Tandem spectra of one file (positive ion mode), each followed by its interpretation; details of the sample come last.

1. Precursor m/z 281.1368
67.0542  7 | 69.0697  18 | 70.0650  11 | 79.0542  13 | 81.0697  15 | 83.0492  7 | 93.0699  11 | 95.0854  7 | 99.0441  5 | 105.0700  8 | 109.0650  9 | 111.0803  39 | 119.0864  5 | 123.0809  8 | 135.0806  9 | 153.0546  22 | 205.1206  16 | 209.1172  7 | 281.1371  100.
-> Small ions: 153.0546 C8H9O3+, 135.0806 C9H11O+, 123.0809 C8H11O+, 111.0803 C7H11O+, 109.0650 C7H9O+, 105.0700 C8H9+, 99.0441 C5H7O2+, 95.0854 C7H11+, 93.0699 C7H9+, 83.0492 C5H7O+, 81.0697 C6H9+, 79.0542 C6H7+, 70.0650 C4H8N+, 69.0697 C5H9+, 67.0542 C5H7+. Possible markers: 70.0650 (proline immonium). Observed at 306 s.

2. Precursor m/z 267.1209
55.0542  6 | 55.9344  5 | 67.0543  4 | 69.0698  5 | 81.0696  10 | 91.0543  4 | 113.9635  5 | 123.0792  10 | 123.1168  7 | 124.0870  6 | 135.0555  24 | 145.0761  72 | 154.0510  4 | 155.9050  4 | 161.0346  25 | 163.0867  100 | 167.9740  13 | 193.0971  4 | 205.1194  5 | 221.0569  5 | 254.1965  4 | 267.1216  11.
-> Tentative formulas, best first: C10H15N6O3+ (score 0.08, explains 76%). Small ions: 145.0761 C9H9N2+, 124.0870 C6H10N3+, 123.1168 C9H15+, 81.0696 C6H9+, 55.0542 C4H7+. Observed at 282 s.

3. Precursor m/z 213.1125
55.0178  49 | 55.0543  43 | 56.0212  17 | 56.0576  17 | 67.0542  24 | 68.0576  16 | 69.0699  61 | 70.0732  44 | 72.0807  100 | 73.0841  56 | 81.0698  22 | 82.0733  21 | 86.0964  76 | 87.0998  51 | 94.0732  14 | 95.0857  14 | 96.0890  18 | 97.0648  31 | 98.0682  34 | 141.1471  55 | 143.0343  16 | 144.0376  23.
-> Mass differences fit C5H8O4 to 81.0698, C6H10O4 to 67.0542. Small ions: 97.0648 C6H9O+, 95.0857 C7H11+, 81.0698 C6H9+, 72.0807 C4H10N+, 69.0699 C5H9+, 67.0542 C5H7+, 55.0543 C4H7+, 55.0178 C3H3O+. Observed at 277 s.

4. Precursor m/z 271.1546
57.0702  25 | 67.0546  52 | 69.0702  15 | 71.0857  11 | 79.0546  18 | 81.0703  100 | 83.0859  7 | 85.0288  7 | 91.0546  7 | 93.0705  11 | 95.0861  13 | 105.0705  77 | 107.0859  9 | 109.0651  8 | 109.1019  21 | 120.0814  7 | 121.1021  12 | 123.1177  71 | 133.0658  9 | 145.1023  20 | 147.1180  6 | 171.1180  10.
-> Mass differences fit C6H10O5 to 109.1019. Small ions: 109.0651 C7H9O+, 107.0859 C8H11+, 105.0705 C8H9+, 95.0861 C7H11+, 93.0705 C7H9+, 91.0546 C7H7+, 85.0288 C4H5O2+, 83.0859 C6H11+, 81.0703 C6H9+, 79.0546 C6H7+, 71.0857 C5H11+, 69.0702 C5H9+, 67.0546 C5H7+, 57.0702 C4H9+. Observed at 299 s.

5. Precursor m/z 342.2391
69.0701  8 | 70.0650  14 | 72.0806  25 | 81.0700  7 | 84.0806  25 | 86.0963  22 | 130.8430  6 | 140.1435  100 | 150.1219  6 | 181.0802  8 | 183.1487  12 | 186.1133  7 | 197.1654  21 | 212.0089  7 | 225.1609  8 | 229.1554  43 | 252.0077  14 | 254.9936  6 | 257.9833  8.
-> C17H32N3O4+; most likely C17H31N3O4 as [M+H]+. No structure assigned. Class: Carboxylic acids and derivatives. Observed at 280 s.
Peaks:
- 229.1554 = C11H21N2O3+
- 197.1654 = C11H21N2O+
- 186.1133 = C9H16NO3+
- 183.1487 = C10H19N2O+
- 140.1435 = C9H18N+
- 86.0963 = C5H12N+
- 84.0806 = C5H10N+
- 81.0700 = C6H9+
- 72.0806 = C4H10N+
- 70.0650 = C4H8N+
- 69.0701 = C5H9+

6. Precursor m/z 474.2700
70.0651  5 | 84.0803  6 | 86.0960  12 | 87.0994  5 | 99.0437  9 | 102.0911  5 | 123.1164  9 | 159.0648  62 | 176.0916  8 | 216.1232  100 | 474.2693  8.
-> Tentative formulas, best first: C23H40NO9+ (score 0.73, explains 76%). Assuming C23H40NO9+: assigned ions: 216.1232 C10H18NO4+, 176.0916 C7H14NO4+, 159.0648 C7H11O4+, 123.1164 C9H15+, 99.0437 C5H7O2+. Observed at 290 s.

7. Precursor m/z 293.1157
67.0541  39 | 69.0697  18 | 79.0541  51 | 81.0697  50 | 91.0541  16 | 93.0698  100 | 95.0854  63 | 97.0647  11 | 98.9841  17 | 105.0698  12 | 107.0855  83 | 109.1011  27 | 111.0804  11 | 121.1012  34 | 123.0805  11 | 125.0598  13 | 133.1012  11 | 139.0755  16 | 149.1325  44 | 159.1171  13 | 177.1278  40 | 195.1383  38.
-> Tentative formulas, best first: C12H22O6P+ (score 0.54, explains 94%). If right, neutral C12H21O6P, [M+H]+. Assuming C12H22O6P+: fragment formulas: 195.1383 C12H19O2+, 159.1171 C12H15+, 149.1325 C11H17+, 139.0755 C8H11O2+, 133.1012 C10H13+, 125.0598 C7H9O2+, 123.0805 C8H11O+, 121.1012 C9H13+, 111.0804 C7H11O+, 109.1011 C8H13+, 107.0855 C8H11+, 105.0698 C8H9+, 98.9841 H4O4P+, 97.0647 C6H9O+, 95.0854 C7H11+, 93.0698 C7H9+, 91.0541 C7H7+, 81.0697 C6H9+, 79.0541 C6H7+, 69.0697 C5H9+, 67.0541 C5H7+. Mass differences fit H3PO4 to 195.1383. Observed at 288 s.

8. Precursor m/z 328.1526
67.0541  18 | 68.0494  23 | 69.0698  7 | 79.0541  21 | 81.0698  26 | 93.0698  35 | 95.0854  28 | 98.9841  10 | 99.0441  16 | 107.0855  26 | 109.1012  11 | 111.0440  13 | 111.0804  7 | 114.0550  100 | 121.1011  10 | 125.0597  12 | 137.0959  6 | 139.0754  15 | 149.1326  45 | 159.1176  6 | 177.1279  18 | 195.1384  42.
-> Best ion formula, uncertain: C12H27NO7P+. Observed at 306 s.
Peaks:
- 177.1279 = C12H17O+
- 159.1176 = C12H15+
- 149.1326 = C11H17+
- 139.0754 = C8H11O2+
- 137.0959 = C9H13O+
- 125.0597 = C7H9O2+
- 121.1011 = C9H13+
- 111.0804 = C7H11O+
- 111.0440 = C6H7O2+
- 109.1012 = C8H13+
- 107.0855 = C8H11+
- 99.0441 = C5H7O2+
- 98.9841 = H4O4P+
- 95.0854 = C7H11+
- 93.0698 = C7H9+
- 81.0698 = C6H9+
- 79.0541 = C6H7+
- 69.0698 = C5H9+
- 67.0541 = C5H7+

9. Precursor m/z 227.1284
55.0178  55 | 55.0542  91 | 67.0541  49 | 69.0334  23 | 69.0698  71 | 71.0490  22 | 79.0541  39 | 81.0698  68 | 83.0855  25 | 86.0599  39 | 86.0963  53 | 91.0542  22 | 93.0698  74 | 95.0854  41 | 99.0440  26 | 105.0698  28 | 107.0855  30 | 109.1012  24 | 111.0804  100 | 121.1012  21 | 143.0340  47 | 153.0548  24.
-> Mass differences fit C5H8O4 to 95.0854, C6H10O4 to 81.0698. Small ions: 153.0548 C8H9O3+, 143.0340 C6H7O4+, 121.1012 C9H13+, 111.0804 C7H11O+, 109.1012 C8H13+, 107.0855 C8H11+, 105.0698 C8H9+, 99.0440 C5H7O2+, 95.0854 C7H11+, 93.0698 C7H9+, 91.0542 C7H7+, 86.0963 C5H12N+, 83.0855 C6H11+, 81.0698 C6H9+, 79.0541 C6H7+, 71.0490 C4H7O+, 69.0698 C5H9+, 69.0334 C4H5O+, 67.0541 C5H7+, 55.0542 C4H7+, 55.0178 C3H3O+. Possible markers: 91.0542 (benzyl or tropylium), 86.0963 (leucine or isoleucine immonium). Observed at 306 s.

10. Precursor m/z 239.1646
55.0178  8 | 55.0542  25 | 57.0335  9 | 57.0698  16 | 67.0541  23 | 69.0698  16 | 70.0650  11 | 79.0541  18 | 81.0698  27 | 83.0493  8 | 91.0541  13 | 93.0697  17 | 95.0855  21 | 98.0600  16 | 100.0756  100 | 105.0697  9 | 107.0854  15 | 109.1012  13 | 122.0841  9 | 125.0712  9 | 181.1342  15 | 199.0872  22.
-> Small ions: 109.1012 C8H13+, 107.0854 C8H11+, 105.0697 C8H9+, 95.0855 C7H11+, 93.0697 C7H9+, 91.0541 C7H7+, 83.0493 C5H7O+, 81.0698 C6H9+, 79.0541 C6H7+, 69.0698 C5H9+, 67.0541 C5H7+, 57.0698 C4H9+, 57.0335 C3H5O+, 55.0542 C4H7+, 55.0178 C3H3O+. Observed at 299 s.

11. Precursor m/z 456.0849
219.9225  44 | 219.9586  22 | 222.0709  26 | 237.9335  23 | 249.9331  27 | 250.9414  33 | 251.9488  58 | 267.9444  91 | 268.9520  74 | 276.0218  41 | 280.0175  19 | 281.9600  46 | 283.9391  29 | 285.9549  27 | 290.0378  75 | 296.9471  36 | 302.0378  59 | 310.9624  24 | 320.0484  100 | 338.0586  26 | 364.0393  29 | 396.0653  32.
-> Mass differences fit C6H12O6 to 276.0218. Observed at 295 s.

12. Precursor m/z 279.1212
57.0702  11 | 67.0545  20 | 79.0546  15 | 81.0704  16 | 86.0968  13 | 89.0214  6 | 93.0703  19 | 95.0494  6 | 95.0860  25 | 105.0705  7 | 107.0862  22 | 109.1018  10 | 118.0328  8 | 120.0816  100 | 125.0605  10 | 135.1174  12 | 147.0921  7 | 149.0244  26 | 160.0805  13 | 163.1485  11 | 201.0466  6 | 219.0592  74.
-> Small ions: 147.0921 C9H11N2+, 135.1174 C10H15+, 109.1018 C8H13+, 105.0705 C8H9+, 95.0860 C7H11+, 95.0494 C6H7O+, 93.0703 C7H9+, 86.0968 C5H12N+, 81.0704 C6H9+, 79.0546 C6H7+, 67.0545 C5H7+, 57.0702 C4H9+. Observed at 298 s.

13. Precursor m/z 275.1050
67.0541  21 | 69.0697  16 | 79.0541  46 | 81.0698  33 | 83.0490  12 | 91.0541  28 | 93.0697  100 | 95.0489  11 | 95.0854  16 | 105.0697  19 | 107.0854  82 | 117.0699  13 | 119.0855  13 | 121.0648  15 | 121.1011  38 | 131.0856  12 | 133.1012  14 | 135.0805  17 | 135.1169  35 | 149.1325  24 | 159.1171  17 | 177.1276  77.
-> Tentative formulas, best first: C12H20O5P+ (score 0.37, explains 96%). Mass differences fit H3PO4 to 177.1276. Small ions: 149.1325 C11H17+, 135.1169 C10H15+, 135.0805 C9H11O+, 133.1012 C10H13+, 131.0856 C10H11+, 121.1011 C9H13+, 121.0648 C8H9O+, 119.0855 C9H11+, 117.0699 C9H9+, 107.0854 C8H11+, 105.0697 C8H9+, 95.0854 C7H11+, 95.0489 C6H7O+, 93.0697 C7H9+, 91.0541 C7H7+, 83.0490 C5H7O+, 81.0698 C6H9+, 79.0541 C6H7+, 69.0697 C5H9+, 67.0541 C5H7+. Possible markers: 91.0541 (benzyl or tropylium). Observed at 288 s.

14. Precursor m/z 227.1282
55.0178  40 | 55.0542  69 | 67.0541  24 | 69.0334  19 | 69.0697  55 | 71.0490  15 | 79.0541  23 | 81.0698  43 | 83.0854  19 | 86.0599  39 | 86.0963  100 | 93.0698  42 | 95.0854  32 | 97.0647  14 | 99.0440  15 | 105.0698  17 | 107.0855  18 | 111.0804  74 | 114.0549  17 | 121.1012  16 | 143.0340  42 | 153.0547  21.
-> Mass differences fit C5H8O4 to 95.0854, C6H10O4 to 81.0698. Small ions: 153.0547 C8H9O3+, 143.0340 C6H7O4+, 121.1012 C9H13+, 111.0804 C7H11O+, 107.0855 C8H11+, 105.0698 C8H9+, 99.0440 C5H7O2+, 97.0647 C6H9O+, 95.0854 C7H11+, 93.0698 C7H9+, 86.0963 C5H12N+, 83.0854 C6H11+, 81.0698 C6H9+, 79.0541 C6H7+, 71.0490 C4H7O+, 69.0697 C5H9+, 69.0334 C4H5O+, 67.0541 C5H7+, 55.0542 C4H7+, 55.0178 C3H3O+. Possible markers: 86.0963 (leucine or isoleucine immonium). Observed at 293 s.

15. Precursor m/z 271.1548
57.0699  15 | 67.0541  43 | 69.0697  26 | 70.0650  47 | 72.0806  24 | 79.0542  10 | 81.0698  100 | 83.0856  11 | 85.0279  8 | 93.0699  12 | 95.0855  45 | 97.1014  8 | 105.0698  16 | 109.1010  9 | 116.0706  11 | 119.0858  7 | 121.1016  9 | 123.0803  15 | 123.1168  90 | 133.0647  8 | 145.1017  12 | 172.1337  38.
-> Small ions: 123.1168 C9H15+, 123.0803 C8H11O+, 121.1016 C9H13+, 119.0858 C9H11+, 109.1010 C8H13+, 105.0698 C8H9+, 97.1014 C7H13+, 95.0855 C7H11+, 93.0699 C7H9+, 85.0279 C4H5O2+, 83.0856 C6H11+, 81.0698 C6H9+, 79.0542 C6H7+, 72.0806 C4H10N+, 70.0650 C4H8N+, 69.0697 C5H9+, 67.0541 C5H7+, 57.0699 C4H9+. Possible markers: 70.0650 (proline immonium). Observed at 309 s.

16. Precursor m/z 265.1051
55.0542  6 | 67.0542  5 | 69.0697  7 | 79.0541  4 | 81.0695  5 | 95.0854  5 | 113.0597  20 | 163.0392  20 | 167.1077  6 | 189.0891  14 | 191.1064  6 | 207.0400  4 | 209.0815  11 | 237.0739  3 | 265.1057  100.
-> Best ion formula, uncertain: C12H18NaO5+. Observed at 311 s.
Peaks:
- 265.1057 = C12H18NaO5+ (precursor)
- 237.0739 = C10H14NaO5+ loss of C2H4
- 209.0815 = C11H13O4+ loss of CH5NaO
- 191.1064 = C12H15O2+ loss of H3NaO3
- 189.0891 = C10H14NaO2+ loss of C2H4O3
- 163.0392 = C9H7O3+
- 113.0597 = C6H9O2+
- 95.0854 = C7H11+
- 81.0695 = C6H9+
- 79.0541 = C6H7+
- 69.0697 = C5H9+
- 67.0542 = C5H7+
- 55.0542 = C4H7+

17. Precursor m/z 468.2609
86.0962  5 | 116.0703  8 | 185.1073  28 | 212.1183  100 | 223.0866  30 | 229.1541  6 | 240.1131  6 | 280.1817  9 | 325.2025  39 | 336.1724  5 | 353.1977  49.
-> Best ion formula, uncertain: C25H34N5O4+. Another ion of the same compound would help confirm this. Observed at 282 s.
Peaks:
- 353.1977 = C20H25N4O2+
- 325.2025 = C19H25N4O+
- 280.1817 = C18H22N3+
- 240.1131 = C14H14N3O+
- 229.1541 = C11H21N2O3+
- 223.0866 = C14H11N2O+
- 212.1183 = C13H14N3+
- 185.1073 = C12H13N2+
- 116.0703 = C5H10NO2+
- 86.0962 = C5H12N+

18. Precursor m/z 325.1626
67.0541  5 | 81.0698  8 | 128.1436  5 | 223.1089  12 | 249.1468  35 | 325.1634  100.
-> Best ion formula, uncertain: C15H26NaO6+. Observed at 284 s.
Peaks:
- 325.1634 = C15H26NaO6+ (precursor)
- 249.1468 = C13H22NaO3+ loss of C2H4O3
- 81.0698 = C6H9+
- 67.0541 = C5H7+

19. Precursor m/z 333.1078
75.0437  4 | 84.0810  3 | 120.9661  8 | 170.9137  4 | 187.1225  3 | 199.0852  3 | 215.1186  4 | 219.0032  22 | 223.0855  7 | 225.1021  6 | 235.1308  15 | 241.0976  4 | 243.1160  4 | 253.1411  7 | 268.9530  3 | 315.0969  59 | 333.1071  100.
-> Best ion formula, uncertain: C12H23NaO7P+. Observed at 296 s.
Peaks:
- 333.1071 = C12H23NaO7P+ (precursor)
- 315.0969 = C12H21NaO6P+ loss of H2O
- 253.1411 = C12H22NaO4+ loss of HPO3
- 235.1308 = C12H20NaO3+ loss of H3PO4
- 219.0032 = C5H9NaO6P+
- 75.0437 = C3H7O2+

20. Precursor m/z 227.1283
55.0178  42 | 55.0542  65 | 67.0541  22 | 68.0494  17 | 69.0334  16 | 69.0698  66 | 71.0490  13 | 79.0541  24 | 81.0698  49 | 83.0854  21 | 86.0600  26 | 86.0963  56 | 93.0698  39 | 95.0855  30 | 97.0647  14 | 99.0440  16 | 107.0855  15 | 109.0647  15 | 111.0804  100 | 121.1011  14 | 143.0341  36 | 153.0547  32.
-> Mass differences fit C5H8O4 to 95.0855, C6H10O4 to 81.0698. Small ions: 153.0547 C8H9O3+, 143.0341 C6H7O4+, 121.1011 C9H13+, 111.0804 C7H11O+, 109.0647 C7H9O+, 107.0855 C8H11+, 99.0440 C5H7O2+, 97.0647 C6H9O+, 95.0855 C7H11+, 93.0698 C7H9+, 86.0963 C5H12N+, 83.0854 C6H11+, 81.0698 C6H9+, 79.0541 C6H7+, 71.0490 C4H7O+, 69.0698 C5H9+, 69.0334 C4H5O+, 68.0494 C4H6N+, 67.0541 C5H7+, 55.0542 C4H7+, 55.0178 C3H3O+. Possible markers: 86.0963 (leucine or isoleucine immonium). Observed at 301 s.

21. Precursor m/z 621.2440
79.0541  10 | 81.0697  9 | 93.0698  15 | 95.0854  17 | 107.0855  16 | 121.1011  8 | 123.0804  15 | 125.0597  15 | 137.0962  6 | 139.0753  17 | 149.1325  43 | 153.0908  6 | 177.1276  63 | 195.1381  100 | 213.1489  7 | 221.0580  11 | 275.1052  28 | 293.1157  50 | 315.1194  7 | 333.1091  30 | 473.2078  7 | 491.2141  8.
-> Small ions: 149.1325 C11H17+, 137.0962 C9H13O+, 125.0597 C7H9O2+, 123.0804 C8H11O+, 121.1011 C9H13+, 107.0855 C8H11+, 95.0854 C7H11+, 93.0698 C7H9+, 81.0697 C6H9+, 79.0541 C6H7+. Observed at 288 s.

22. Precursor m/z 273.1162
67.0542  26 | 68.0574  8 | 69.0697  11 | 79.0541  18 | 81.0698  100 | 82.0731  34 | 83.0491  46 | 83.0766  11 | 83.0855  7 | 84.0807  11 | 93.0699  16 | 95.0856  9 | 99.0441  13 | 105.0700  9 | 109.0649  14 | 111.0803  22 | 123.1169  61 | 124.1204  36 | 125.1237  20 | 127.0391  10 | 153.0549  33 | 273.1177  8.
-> Small ions: 153.0549 C8H9O3+, 127.0391 C6H7O3+, 123.1169 C9H15+, 111.0803 C7H11O+, 109.0649 C7H9O+, 105.0700 C8H9+, 99.0441 C5H7O2+, 95.0856 C7H11+, 93.0699 C7H9+, 83.0855 C6H11+, 83.0491 C5H7O+, 81.0698 C6H9+, 79.0541 C6H7+, 69.0697 C5H9+, 67.0542 C5H7+. Observed at 289 s.

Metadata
Source: Streptomyces coelicolor
MS platform: Orbitrap ID-X
Preparation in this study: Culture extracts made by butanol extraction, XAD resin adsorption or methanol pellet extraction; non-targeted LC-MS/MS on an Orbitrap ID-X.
Sample: method: Orbitrap ID-X LC-MS/MS; extract: butanol
Project: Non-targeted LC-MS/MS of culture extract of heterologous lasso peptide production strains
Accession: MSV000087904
